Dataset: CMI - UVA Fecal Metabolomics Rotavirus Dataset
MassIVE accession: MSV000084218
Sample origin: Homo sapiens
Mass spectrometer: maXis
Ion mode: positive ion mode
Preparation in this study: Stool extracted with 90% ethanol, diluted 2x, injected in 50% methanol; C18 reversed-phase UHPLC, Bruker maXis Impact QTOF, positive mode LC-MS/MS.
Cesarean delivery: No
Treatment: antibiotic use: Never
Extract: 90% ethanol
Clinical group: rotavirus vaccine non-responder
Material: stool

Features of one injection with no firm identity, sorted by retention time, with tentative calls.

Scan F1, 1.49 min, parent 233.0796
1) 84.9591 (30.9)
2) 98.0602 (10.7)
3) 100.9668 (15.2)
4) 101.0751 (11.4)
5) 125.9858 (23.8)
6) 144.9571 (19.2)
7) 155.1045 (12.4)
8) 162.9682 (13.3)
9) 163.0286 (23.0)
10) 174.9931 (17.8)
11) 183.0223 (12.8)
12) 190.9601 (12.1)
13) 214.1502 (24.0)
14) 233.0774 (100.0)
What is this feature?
Unassigned.

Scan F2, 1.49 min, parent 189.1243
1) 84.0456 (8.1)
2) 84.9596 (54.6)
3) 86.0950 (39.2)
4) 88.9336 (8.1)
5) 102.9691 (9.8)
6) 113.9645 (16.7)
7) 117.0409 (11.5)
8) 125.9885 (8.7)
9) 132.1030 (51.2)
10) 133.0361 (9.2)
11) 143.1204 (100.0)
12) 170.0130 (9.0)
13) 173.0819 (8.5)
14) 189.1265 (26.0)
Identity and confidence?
C8H17N2O3+; most likely C8H16N2O3 as [M+H]+. No structure assigned.

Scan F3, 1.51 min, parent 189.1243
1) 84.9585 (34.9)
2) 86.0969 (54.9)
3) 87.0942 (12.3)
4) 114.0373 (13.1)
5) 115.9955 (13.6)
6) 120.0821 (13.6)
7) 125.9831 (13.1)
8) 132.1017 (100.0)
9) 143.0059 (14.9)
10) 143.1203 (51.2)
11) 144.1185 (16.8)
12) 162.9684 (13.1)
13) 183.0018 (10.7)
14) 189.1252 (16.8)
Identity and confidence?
Tentatively Gly-Leu, CC(C)CC(NC(=O)CN)C(=O)O or a related isomer (C8H16N2O3, [M+H]+).

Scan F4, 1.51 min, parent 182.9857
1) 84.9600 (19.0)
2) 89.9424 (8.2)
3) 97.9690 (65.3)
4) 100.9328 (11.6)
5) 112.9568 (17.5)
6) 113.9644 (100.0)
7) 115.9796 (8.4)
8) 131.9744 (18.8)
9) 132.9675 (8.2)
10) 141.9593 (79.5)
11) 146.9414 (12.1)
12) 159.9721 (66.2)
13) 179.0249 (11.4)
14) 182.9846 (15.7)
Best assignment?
Reads as inorganic or metal-containing ion. (p = 0.65)

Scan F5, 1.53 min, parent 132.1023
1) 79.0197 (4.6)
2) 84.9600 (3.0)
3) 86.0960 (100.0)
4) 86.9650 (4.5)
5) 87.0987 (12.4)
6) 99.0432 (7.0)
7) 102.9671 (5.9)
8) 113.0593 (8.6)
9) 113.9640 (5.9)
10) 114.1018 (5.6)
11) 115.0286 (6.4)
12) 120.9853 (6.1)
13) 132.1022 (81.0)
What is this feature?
Tentatively Leucine, CC(C)CC(N)C(=O)O or a related isomer (C6H13NO2, [M+H]+). Class: Carboxylic acids and derivatives. A better scan would help confirm this. (p = 0.57).
Assigned peaks: m/z 86.0960 C5H12N+ (CH2O2 lost) | m/z 132.1022 precursor
Possible structures for C6H13NO2 [M+H]+ (probability): 0.57 Leucine, CC(C)CC(N)C(=O)O | 0.05 Isoleucine, CCC(C)C(N)C(=O)O | 0.38 something else

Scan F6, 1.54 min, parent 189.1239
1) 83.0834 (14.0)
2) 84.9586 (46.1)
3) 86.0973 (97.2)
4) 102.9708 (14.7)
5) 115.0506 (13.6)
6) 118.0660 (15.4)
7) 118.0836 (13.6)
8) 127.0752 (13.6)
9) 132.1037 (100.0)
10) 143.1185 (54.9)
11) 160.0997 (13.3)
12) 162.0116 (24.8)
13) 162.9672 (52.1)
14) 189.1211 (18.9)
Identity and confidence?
Composition C8H17N2O3+; not identified further. Some main peaks are unassigned, so the spectrum may be mixed.

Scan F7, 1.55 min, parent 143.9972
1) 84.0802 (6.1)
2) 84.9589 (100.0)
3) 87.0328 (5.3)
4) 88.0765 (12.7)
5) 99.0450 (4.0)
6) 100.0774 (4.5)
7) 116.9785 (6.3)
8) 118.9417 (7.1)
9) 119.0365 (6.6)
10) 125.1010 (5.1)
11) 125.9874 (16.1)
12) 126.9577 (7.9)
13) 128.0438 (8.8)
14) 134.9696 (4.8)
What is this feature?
Reads as inorganic or metal-containing ion. (p = 0.80)

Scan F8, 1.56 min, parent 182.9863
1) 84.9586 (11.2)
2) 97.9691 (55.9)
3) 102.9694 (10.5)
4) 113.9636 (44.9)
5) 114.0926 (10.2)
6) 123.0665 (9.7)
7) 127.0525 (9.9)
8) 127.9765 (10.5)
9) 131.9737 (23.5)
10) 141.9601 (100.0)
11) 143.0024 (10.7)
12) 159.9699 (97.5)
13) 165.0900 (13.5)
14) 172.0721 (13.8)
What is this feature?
Reads as inorganic or metal-containing ion. (p = 0.80)

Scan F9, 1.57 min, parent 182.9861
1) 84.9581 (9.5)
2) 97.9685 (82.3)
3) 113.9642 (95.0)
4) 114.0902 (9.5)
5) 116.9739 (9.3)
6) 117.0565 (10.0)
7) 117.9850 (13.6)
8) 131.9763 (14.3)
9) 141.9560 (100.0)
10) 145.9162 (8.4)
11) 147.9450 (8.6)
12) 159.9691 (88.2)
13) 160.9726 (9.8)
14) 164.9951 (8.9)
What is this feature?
Reads as inorganic or metal-containing ion. (p = 0.80)

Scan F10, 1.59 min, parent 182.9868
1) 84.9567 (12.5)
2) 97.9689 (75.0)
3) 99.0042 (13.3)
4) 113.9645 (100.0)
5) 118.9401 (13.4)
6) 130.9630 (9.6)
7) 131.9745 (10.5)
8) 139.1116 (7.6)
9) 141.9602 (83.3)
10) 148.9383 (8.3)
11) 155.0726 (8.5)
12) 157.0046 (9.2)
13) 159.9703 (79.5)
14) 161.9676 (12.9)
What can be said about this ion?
Reads as inorganic or metal-containing ion. (p = 0.80)

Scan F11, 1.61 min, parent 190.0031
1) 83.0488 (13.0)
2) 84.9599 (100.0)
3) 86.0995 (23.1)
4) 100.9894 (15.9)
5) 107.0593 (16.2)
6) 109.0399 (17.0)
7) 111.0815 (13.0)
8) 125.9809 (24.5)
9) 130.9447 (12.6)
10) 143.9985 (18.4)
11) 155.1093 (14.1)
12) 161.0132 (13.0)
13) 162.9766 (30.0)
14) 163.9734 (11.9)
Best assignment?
Reads as inorganic or metal-containing ion. A better scan would help confirm this. (p = 0.77)

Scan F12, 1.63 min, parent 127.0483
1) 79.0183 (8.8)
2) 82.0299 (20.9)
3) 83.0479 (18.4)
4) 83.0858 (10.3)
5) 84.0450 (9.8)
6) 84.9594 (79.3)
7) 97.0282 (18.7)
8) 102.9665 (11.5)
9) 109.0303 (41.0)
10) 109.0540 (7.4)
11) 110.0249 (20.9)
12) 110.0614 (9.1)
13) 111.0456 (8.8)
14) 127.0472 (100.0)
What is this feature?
No annotation.

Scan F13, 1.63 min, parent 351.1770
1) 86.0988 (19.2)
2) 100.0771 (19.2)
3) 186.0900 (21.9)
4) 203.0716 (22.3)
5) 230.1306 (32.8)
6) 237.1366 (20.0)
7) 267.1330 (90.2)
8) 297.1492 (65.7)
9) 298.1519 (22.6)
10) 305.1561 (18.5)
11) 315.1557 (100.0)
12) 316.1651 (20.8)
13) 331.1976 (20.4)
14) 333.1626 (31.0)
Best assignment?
Tentative composition C14H27N2O8+. A better scan would help confirm this.

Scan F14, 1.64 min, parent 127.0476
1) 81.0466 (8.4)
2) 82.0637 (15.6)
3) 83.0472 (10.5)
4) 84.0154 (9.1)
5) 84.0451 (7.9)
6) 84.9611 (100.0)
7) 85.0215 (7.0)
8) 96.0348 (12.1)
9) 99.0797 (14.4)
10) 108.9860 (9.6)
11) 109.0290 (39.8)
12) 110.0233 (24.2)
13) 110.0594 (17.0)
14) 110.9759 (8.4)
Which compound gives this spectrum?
No confident match or formula.

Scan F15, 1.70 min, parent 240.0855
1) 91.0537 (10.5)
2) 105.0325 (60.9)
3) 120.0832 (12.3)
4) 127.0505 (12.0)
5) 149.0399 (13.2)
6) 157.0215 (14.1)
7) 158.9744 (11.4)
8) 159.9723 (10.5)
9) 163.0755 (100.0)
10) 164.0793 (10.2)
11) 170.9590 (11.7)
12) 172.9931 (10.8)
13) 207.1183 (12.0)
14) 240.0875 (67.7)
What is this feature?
Low-mass fragments fit 91.0537 C7H7+.
